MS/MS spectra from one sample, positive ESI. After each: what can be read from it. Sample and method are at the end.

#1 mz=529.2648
strong (>30%): 331.1903 [C20H27O4+] 313.1797 367.2115 [C20H31O6+] 349.2008 [C20H29O5+] 285.1848 [C19H25O2+]
medium (5-30%): 267.1742 [C19H23O+] 291.1590 [C17H23O4+] 295.1692 303.1956 [C19H27O3+] 187.1117 [C13H15O+] 227.1428 [C16H19O+] 249.1635 [C19H21+] 85.0290 [C4H5O2+] 271.1330 [C17H19O3+]
weak (<5%): 273.1483 [C17H21O3+] 225.1279 285.1496 239.1449 239.1797 257.1900 145.0497 127.0394 209.1328 219.1386 159.0812 271.1690 321.2057 269.1891 97.0291 225.1630 127.0757 267.1438
Call: Ion C26H41O11+, likely [M+H]+ of C26H40O11; structure open. Observed at 3.8 min.

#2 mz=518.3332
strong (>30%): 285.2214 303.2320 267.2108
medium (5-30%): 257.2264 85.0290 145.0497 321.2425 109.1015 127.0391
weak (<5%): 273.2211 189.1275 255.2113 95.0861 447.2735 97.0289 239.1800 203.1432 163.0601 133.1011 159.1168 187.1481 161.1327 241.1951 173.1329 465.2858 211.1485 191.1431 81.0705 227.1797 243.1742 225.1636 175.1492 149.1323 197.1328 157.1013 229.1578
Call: Ion C26H48NO9+, likely [M+NH4]+ of C26H44O9; structure open. Much of the strong signal is not assigned to this ion. Observed at 3.8 min.

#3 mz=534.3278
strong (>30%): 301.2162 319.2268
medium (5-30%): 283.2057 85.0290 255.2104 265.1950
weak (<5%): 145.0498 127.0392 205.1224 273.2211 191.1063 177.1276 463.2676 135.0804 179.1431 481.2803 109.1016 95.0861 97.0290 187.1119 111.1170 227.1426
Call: Ion C26H48NO10+, likely [M+NH4]+ of C26H44O10; structure open. Much of the strong signal is not assigned to this ion. Observed at 3.8 min.

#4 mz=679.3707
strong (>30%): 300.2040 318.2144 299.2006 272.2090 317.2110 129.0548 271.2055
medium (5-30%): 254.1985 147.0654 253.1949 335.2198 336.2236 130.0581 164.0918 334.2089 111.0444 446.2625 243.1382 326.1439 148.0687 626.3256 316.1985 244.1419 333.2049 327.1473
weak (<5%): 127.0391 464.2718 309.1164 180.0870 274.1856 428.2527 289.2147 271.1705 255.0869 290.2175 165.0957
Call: Ion formula probably C32H56NO14+. The selected precursor is its M+1 isotope peak. Observed at 3.9 min.

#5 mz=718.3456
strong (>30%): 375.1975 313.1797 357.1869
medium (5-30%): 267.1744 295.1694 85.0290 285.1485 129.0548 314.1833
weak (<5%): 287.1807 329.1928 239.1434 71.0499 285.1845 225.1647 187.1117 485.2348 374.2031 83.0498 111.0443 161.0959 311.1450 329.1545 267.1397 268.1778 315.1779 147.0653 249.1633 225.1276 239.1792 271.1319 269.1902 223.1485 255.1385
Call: Fragments with one fitting formula: 129.0548 C6H9O3+, 85.0290 C4H5O2+. No confident formula. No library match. Observed at 3.9 min.

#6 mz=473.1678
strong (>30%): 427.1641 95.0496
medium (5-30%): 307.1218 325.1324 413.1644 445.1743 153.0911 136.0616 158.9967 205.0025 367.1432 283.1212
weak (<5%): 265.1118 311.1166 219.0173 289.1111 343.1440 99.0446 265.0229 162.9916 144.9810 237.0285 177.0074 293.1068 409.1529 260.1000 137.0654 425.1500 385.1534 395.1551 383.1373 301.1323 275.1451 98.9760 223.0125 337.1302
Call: Mass differences fit CH2O2 to 427.1641. Fragments with one fitting formula: 95.0496 C6H7O+. Candidate ion formulas, none certain: C18H33O12S+, score 0.10. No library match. Observed at 3.9 min.

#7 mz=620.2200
strong (>30%): 488.1777 [C22H26N5O8+]
medium (5-30%): 152.0568 [C5H6N5O+] 470.1671 428.1564 410.1458
weak (<5%): 259.0966 [C15H15O4+] 277.1069 231.1021 620.2186 [C27H34N5O12+ precursor] 241.0853 213.0910 217.0863 392.1367
Call: Ion formula probably C27H34N5O12+. Observed at 3.9 min.

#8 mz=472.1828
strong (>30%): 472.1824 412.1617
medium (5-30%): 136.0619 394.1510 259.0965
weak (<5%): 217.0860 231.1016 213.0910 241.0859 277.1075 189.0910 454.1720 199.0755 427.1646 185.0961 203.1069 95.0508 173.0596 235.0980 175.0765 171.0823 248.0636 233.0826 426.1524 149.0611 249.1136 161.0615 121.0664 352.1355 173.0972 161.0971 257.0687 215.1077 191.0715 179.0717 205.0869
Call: Mass differences fit C2H4O2 to 412.1617. Fragments with one fitting formula: 136.0619 C5H6N5+. Candidate ion formulas, none certain: C22H26N5O7+, score 0.28. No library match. Observed at 3.9 min.

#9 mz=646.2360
strong (>30%): 646.2352 [C28H40NO16+ precursor] 454.1722 [C21H28NO10+] 514.1924 [C23H32NO12+] 586.2144 [C26H36NO14+] 321.2424 [C20H33O3+]
medium (5-30%): 129.0548 [C6H9O3+] 285.2213 [C20H29O+] 303.2319 [C20H31O2+] 394.1513 [C19H24NO8+] 147.0652 [C6H11O4+] 111.0443 [C6H7O2+]
weak (<5%): 309.1180 [C12H21O9+] 255.0867 [C12H15O6+] 413.2701 273.0967 [C12H17O7+] 136.0616 127.0387 259.0961 273.2214 376.1407 526.1934 431.2794 145.0495 237.0764 231.1011 268.1051 436.1606 213.0910 164.0919 203.1437 99.0445 267.2108 586.1194 185.0965 395.2586 496.1792
Call: Ion formula probably C28H40NO16+. This scan alone may not settle the call. Observed at 4.0 min.

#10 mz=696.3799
strong (>30%): 317.2112 [C20H29O3+] 335.2216 [C20H31O4+] 271.2056 [C19H27O+] 259.1693 [C17H23O2+] 299.2007 [C20H27O2+] 129.0549 [C6H9O3+]
medium (5-30%): 85.0290 [C4H5O2+] 289.2163 [C19H29O2+] 261.1844 [C17H25O2+] 253.1956 [C19H25+] 305.2112 [C19H29O3+] 147.0655 [C6H11O4+] 71.0498 [C4H7O+] 111.0443 [C6H7O2+] 131.0857 [C10H11+] 83.0498 [C5H7O+] 213.1640 [C16H21+] 215.1791 [C16H23+] 193.1222 [C12H17O2+]
weak (<5%): 179.1063 [C11H15O2+] 463.2680 287.2007 445.2574 301.2161 427.2466 173.1324 127.0390 309.1180 243.1743 269.1895 75.0447 137.0964 81.0705 353.2323 241.1591 255.0860
Call: Ion formula probably C32H58NO15+. Another ion of the same compound would help confirm this. Observed at 4.0 min.

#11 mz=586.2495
strong (>30%): 209.0809 [C11H13O4+]
medium (5-30%): 181.0860 [C10H13O3+] 177.0546 [C10H9O3+] 149.0599 [C9H9O2+] 191.0704 [C11H11O3+] 153.0909 [C9H13O2+] 193.0859 [C11H13O3+] 161.0598 [C10H9O2+]
weak (<5%): 93.0340 [C6H5O+] 454.1708 121.0648 125.0599 165.0548 137.0599 151.0756 133.0284
Call: [M+NH4]+ of C27H36O13; a weak lead is Citrusin B, COc1cc(C(O)C(CO)Oc2c(OC)cc(C=CCO)cc2OC)ccc1OC1OC(CO)C(O)C(O)C1O or something close to it. Observed at 4.1 min.
Chance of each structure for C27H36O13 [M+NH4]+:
  Citrusin B, COc1cc(C(O)C(CO)Oc2c(OC)cc(C=CCO)cc2OC)ccc1OC1OC(CO)C(O)C(O)C1O 30%
  Guaiacylglycerol beta-sinapyl ether 7-O-glucoside, COc1cc(C(OC2OC(CO)C(O)C(O)C2O)C(CO)Oc2c(OC)cc(C=CCO)cc2OC)ccc1O 11%
  COc1cc(C(O)C(CO)Oc2c(OC)cc(C=CCOC3OC(CO)C(O)C(O)C3O)cc2OC)ccc1O 3%
  not listed 56%

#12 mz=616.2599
strong (>30%): 209.0809 [C11H13O4+]
medium (5-30%): 193.0860 [C11H13O3+] 161.0597 [C10H9O2+] 191.0704 [C11H11O3+] 181.0861 [C10H13O3+] 177.0546 [C10H9O3+] 149.0599 [C9H9O2+]
weak (<5%): 153.0906 [C9H13O2+] 93.0340 121.0651 387.1473 211.0965 85.0290 369.1333 133.0647
Call: [M+NH4]+ of C28H38O14; a weak lead is COc1cc(C=CCO)cc(OC)c1OC(CO)C(O)c1cc(OC)c(OC2OC(CO)C(O)C(O)C2O)c(OC)c1 or something close to it. Observed at 4.1 min.
Chance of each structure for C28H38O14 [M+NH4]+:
  COc1cc(C=CCO)cc(OC)c1OC(CO)C(O)c1cc(OC)c(OC2OC(CO)C(O)C(O)C2O)c(OC)c1 11%
  COc1cc(C(O)C(COC2OC(CO)C(O)C(O)C2O)Oc2c(OC)cc(C=CCO)cc2OC)cc(OC)c1O 9%
  COc1cc(C(O)C(CO)Oc2c(OC)cc(C=CCOC3OC(CO)C(O)C(O)C3O)cc2OC)cc(OC)c1O 4%
  COc1cc(C(O)C(COC2C(O)OC(CO)C(O)C2O)Oc2c(OC)cc(C=CCO)cc2OC)cc(OC)c1O 3%
  not listed 73%

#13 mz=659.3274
strong (>30%): 315.1955 [C20H27O3+] 333.2060 [C20H29O4+] 287.2007 [C19H27O2+] 85.0290 [C4H5O2+] 269.1899 [C19H25O+] 297.1849 [C20H25O2+] 129.0548 [C6H9O3+]
medium (5-30%): 351.2176 [C20H31O5+] 147.0653 [C6H11O4+] 251.1795 [C19H23+] 71.0499 [C4H7O+] 305.2109 [C19H29O3+] 299.2007 [C20H27O2+] 259.1690 [C17H23O2+] 271.2046 [C19H27O+] 303.1955 [C19H27O3+] 443.2418 343.1908 [C21H27O4+] 253.1954 [C19H25+] 241.1956 [C18H25+] 111.0444 [C6H7O2+] 261.1863 [C17H25O2+] 309.1171 [C12H21O9+] 127.0390 [C6H7O3+] 75.0448 [C3H7O2+] 83.0498 [C5H7O+]
weak (<5%): 387.2157 [C23H31O5+] 459.2357 513.2697 [C26H41O10+] 285.1856 [C19H25O2+] 461.2530 [C26H37O7+] 345.2068 [C21H29O4+] 357.2055 399.2157 311.2009 425.2312
Call: Ion C32H51O14+, likely [M+H]+ of C32H50O14; structure open. Observed at 4.2 min.

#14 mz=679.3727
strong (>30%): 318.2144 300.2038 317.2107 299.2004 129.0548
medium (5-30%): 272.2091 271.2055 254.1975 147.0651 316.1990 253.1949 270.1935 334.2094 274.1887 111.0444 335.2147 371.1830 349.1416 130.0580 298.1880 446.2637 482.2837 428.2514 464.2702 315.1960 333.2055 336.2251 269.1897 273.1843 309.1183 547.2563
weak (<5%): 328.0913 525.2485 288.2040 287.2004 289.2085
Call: Ion formula probably C32H56NO14+. The selected precursor is its M+1 isotope peak. Observed at 4.2 min.

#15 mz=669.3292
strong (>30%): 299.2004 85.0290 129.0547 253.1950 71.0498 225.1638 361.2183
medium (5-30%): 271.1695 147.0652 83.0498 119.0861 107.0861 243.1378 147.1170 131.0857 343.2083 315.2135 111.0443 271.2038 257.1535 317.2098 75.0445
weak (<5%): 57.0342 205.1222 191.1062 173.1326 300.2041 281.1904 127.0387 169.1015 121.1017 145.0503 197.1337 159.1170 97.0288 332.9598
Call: Fragments with one fitting formula: 147.1170 C11H15+, 131.0857 C10H11+, 129.0547 C6H9O3+, 119.0861 C9H11+, 111.0443 C6H7O2+, 107.0861 C8H11+, 85.0290 C4H5O2+, 83.0498 C5H7O+, 75.0445 C3H7O2+, 71.0498 C4H7O+. No confident formula. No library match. Observed at 4.2 min.

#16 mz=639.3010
strong (>30%): 331.1902 [C20H27O4+] 313.1799 [C20H25O3+] 349.2009 [C20H29O5+] 373.2011 [C22H29O5+] 285.1847 [C19H25O2+] 267.1743 [C19H23O+]
medium (5-30%): 415.2122 [C24H31O6+] 295.1686 [C20H23O2+] 129.0548 [C6H9O3+] 85.0290 [C4H5O2+] 303.1957 [C19H27O3+] 249.1636 [C19H21+] 111.0442 [C6H7O2+] 239.1798 [C18H23+] 355.1901 [C22H27O4+] 459.2368 [C26H35O7+] 477.2507 [C26H37O8+] 71.0499 [C4H7O+] 441.2274 [C26H33O6+] 397.2000 [C24H29O5+] 639.2979 [C32H47O13+ precursor] 337.1799 [C22H25O3+] 129.0700 [C10H9+] 83.0498 [C5H7O+] 309.1852 [C21H25O2+]
weak (<5%): 257.1900 [C18H25O+] 127.0391 [C6H7O3+] 493.2421 [C26H37O9+] 351.1972 [C23H27O3+] 343.1902 [C21H27O4+] 377.2124 301.1800 327.1949 413.2285 255.0865 385.2008
Call: Ion C32H47O13+, likely [M+H]+ of C32H46O13; structure open. Observed at 4.3 min.

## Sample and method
Source: Stokesia
MS platform: Orbitrap Fusion
Study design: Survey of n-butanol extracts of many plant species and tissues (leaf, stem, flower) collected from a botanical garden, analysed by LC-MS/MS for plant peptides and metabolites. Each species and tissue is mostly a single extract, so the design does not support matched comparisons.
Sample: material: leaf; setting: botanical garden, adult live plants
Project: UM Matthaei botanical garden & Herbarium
